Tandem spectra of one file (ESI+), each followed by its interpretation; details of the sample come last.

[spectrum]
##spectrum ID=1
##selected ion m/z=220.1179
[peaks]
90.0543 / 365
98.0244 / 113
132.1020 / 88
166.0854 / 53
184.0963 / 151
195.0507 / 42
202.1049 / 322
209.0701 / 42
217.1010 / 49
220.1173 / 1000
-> [M+H]+ of C9H17NO5; best candidate, uncertain: pantothenic acid, CC(C)(CO)C(O)C(=O)NCCC(=O)O. Estimated probability 0.58. Retention time: 0.8 min.
Possible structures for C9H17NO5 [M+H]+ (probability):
pantothenic acid, CC(C)(CO)C(O)C(=O)NCCC(=O)O (0.58)
3-[(2,4-dihydroxy-4-methylpentanoyl)amino]propanoic acid, CC(C)(O)CC(O)C(=O)NCCC(=O)O (0.04)
other (0.38)
Assigned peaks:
220.1173 precursor
184.0963 C9H14NO3+ (loss of 2 H2O)
166.0854 C9H12NO2+ (loss of 3 H2O)
132.1020 C6H14NO2+ (loss of C3H4O3)
98.0244 C4H4NO2+
90.0543 C3H8NO2+

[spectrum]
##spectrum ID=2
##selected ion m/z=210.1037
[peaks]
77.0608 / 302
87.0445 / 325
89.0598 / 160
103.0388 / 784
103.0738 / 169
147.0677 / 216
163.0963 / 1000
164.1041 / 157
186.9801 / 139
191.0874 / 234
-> Unknown. Retention time: 0.9 min.

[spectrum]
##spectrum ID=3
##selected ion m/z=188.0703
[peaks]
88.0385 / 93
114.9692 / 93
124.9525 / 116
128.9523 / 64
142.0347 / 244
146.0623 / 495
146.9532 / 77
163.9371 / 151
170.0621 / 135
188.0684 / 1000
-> Unknown. Retention time: 1.3 min.

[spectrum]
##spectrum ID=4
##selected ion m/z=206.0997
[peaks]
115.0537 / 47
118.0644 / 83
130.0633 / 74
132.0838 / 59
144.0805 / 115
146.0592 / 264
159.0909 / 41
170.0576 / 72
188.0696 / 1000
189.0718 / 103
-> Fragments with one fitting formula: 144.0805 C10H10N+, 118.0644 C8H8N+. Retention time: 1.3 min.

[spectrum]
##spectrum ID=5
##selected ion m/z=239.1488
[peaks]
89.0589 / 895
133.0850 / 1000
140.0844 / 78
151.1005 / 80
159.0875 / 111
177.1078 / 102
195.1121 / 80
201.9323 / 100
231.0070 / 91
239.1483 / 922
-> [M+H]+ of C10H22O6; best candidate, uncertain: pentaethylene glycol, OCCOCCOCCOCCOCCO. Estimated probability 0.51. Retention time: 1.7 min.
Possible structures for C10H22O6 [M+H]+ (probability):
pentaethylene glycol, OCCOCCOCCOCCOCCO (0.51)
other (0.49)
Assigned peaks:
239.1483 precursor
133.0850 C6H13O3+
89.0589 C4H9O2+

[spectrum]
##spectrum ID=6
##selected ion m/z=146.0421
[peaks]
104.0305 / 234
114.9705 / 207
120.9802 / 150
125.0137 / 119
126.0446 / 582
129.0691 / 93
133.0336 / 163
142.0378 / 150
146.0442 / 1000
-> Losses from the precursor: C2H2O to 104.0305. Retention time: 1.8 min.

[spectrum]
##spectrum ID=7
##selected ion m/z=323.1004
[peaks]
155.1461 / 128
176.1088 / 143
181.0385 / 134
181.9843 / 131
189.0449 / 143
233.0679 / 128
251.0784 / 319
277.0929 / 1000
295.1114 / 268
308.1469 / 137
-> Tentative composition C16H16N2NaO4+. Estimated probability 0.57. Retention time: 1.8 min.
Assigned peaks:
277.0929 C15H14N2NaO2+ (loss of CH2O2)
251.0784 C13H12N2NaO2+ (loss of C3H4O2)
233.0679 C13H10N2NaO+ (loss of C3H6O3)

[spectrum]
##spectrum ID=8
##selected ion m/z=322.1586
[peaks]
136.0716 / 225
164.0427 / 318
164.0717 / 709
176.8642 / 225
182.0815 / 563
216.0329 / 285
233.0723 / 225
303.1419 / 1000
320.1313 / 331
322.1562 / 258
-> Unknown. Retention time: 1.9 min.

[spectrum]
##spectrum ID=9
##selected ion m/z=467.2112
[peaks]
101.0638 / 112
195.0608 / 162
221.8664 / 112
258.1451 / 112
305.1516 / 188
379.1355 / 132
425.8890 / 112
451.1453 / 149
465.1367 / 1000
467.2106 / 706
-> Tentative composition C18H36NaO12+. This ion alone may not settle the call. Much of the strong signal is not assigned to this ion. Retention time: 2.1 min.

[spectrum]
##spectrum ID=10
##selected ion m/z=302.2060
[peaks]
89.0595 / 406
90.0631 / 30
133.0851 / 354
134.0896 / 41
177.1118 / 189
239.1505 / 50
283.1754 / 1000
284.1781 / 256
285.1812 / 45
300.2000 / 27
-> Reads as magnesium adduct ion (MgC16H31O2Na+). Estimated probability 0.53. Retention time: 2.1 min.

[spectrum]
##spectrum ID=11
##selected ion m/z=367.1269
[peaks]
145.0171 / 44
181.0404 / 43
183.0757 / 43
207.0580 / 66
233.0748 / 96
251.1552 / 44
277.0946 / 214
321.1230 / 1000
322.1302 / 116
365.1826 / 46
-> Tentative composition C20H19N2O5+. This scan alone may not settle the call. Estimated probability 0.78. Retention time: 2.1 min.
Assigned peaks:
322.1302 C19H18N2O3+•
321.1230 C19H17N2O3+ (loss of CH2O2)
277.0946 C14H15NO5+•
251.1552 C17H19N2+
183.0757 C8H11N2O3+

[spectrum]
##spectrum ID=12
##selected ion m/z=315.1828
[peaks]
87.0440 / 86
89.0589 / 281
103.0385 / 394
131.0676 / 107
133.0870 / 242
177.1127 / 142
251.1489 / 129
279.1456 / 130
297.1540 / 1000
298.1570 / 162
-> Reads as magnesium adduct ion (MgC15H31O3S+). Estimated probability 0.50. Retention time: 2.1 min.

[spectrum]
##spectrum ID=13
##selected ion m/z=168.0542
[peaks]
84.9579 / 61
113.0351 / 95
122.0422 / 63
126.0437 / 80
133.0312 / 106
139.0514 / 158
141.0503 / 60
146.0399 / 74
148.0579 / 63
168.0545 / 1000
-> Losses from the precursor: C2H2O to 126.0437. Retention time: 2.1 min.

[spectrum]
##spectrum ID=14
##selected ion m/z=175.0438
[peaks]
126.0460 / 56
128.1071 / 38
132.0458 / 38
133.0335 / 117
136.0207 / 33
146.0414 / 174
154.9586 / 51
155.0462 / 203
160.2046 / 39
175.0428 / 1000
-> Losses from the precursor: C2H2O to 133.0335. Retention time: 2.2 min.

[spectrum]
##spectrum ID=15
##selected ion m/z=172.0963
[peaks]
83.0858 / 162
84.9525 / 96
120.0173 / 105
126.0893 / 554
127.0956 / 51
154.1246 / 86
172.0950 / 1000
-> The ion is C8H14NO3+. This scan alone may not settle the call. Retention time: 2.2 min.

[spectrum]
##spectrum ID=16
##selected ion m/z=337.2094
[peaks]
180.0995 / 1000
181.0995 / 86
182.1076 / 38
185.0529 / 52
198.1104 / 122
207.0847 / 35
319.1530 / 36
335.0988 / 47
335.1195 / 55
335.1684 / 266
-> Tentative composition C16H30N2NaO4+. Estimated probability 0.60. Retention time: 2.2 min.
Assigned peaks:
198.1104 C8H17NNaO3+
185.0529 C5H10N2NaO4+
180.0995 C8H15NNaO2+

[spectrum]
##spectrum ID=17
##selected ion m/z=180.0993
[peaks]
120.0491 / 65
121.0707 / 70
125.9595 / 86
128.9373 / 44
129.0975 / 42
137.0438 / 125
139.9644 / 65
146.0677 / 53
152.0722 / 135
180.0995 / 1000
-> Tentative composition C8H15NNaO2+. This scan alone may not settle the call. Retention time: 2.2 min.

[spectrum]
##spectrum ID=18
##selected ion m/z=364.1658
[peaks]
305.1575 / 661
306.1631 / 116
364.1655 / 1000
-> Tentative composition C21H22N3O3+. This scan alone may not settle the call. Retention time: 2.4 min.

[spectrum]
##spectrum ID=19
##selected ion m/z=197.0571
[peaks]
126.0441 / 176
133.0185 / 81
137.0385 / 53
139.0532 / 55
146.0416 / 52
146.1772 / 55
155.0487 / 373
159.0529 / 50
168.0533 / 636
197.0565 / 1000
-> Tentative composition C11H10NaO2+. This ion alone may not settle the call. Estimated probability 0.87. Retention time: 2.4 min.
Assigned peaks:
197.0565 precursor
168.0533 C10H9NaO+•
155.0487 C11H7O+ (loss of H3NaO)
139.0532 C11H7+ (loss of H3NaO2)

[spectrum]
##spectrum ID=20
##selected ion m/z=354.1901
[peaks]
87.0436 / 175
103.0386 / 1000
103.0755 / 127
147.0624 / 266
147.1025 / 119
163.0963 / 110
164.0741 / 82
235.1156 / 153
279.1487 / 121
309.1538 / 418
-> Tentative composition C18H28NO6+. The call may need more than this one scan. Estimated probability 0.55. Retention time: 2.4 min.
Possible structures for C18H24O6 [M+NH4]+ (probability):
Dihydrotetrodecamycin, CC1OC(=O)C2=C1OC1C(O)C3(O)CCCCC3C(C)(C2=O)C1C (0.10)
other (0.90)
Assigned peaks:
163.0963 C7H15O4+
103.0755 C5H11O2+
103.0386 C4H7O3+
87.0436 C4H7O2+

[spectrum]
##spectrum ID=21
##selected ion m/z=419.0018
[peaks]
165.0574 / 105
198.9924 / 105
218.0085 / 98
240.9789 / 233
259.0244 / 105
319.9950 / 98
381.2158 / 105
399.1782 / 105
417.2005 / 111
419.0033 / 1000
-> Tentative composition C12H19Cl3NaO8+. This scan alone may not settle the call. Retention time: 2.4 min.

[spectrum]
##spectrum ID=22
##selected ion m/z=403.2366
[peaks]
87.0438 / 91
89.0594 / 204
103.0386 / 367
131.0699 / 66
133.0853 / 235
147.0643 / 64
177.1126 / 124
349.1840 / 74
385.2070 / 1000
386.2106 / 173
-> Reads as magnesium adduct ion (MgC14H36N4O6Na+). Estimated probability 0.73. Retention time: 2.5 min.

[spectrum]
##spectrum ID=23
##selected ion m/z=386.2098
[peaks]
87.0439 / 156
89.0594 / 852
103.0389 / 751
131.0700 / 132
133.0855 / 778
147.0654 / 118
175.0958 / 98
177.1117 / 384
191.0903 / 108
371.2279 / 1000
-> Reads as magnesium adduct ion (MgC13H34N2O9+). Estimated probability 0.74. Retention time: 2.5 min.

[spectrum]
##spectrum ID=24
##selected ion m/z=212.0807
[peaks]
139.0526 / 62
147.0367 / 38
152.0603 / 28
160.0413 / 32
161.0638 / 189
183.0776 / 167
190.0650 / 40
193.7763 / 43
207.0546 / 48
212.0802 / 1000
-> Tentative composition C12H10N3O+. This scan alone may not settle the call. Retention time: 2.5 min.

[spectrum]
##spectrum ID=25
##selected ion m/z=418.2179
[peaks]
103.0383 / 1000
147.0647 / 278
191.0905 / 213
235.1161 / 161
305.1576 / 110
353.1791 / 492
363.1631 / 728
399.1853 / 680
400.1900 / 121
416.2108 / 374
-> Fragments with one fitting formula: 103.0383 C4H7O3+. Retention time: 2.5 min.

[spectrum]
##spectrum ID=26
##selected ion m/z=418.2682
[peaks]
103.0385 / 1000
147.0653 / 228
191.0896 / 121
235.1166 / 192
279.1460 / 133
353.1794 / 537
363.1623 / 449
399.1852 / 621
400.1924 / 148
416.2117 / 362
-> Fragments with one fitting formula: 103.0385 C4H7O3+. Retention time: 2.5 min.

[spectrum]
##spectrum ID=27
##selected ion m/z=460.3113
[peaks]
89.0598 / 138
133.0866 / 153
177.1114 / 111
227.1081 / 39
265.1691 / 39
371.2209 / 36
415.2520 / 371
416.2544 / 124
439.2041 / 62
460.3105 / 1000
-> Losses from the precursor: C2H7N to 415.2520. Fragments with one fitting formula: 133.0866 C6H13O3+, 89.0598 C4H9O2+. Possible markers: 133.0866 (polyethylene glycol unit), 89.0598 (polyethylene glycol unit). Retention time: 2.6 min.

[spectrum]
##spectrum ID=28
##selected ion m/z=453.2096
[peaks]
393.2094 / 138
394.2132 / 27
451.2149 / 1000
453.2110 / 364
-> The ion is C18H38KO10+. This ion alone may not settle the call. Much of the strong signal is not assigned to this ion. Retention time: 2.6 min.

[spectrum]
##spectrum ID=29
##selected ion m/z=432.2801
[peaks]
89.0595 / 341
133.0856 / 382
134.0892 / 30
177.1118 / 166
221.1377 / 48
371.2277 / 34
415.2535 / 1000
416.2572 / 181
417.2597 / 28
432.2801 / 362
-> Likely Nonaethylene glycol, OCCOCCOCCOCCOCCOCCOCCOCCOCCO (C18H38O10, [M+NH4]+). Class: Organooxygen compounds. Estimated probability 0.87. Retention time: 2.6 min.
Possible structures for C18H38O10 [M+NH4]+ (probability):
Nonaethylene glycol, OCCOCCOCCOCCOCCOCCOCCOCCOCCO (0.87)
other (0.13)
Assigned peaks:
432.2801 precursor
415.2535 C18H39O10+ (loss of NH3)
221.1377 C10H21O5+
177.1118 C8H17O4+
133.0856 C6H13O3+
89.0595 C4H9O2+

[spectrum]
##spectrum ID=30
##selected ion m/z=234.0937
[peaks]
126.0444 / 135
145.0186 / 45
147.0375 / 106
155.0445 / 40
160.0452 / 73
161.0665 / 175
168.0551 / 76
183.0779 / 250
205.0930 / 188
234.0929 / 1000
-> No annotation. Retention time: 2.6 min.

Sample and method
Species: Homo sapiens
Instrument: maXis impact HD
Study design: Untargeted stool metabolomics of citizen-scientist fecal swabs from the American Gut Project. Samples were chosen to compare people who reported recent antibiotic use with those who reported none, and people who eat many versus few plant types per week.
Extract: 90% ethanol-water
Material: stool (fecal swab)
Method: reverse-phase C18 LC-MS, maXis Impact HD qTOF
Dataset: American Gut Phase 1 - Metabolomics
MassIVE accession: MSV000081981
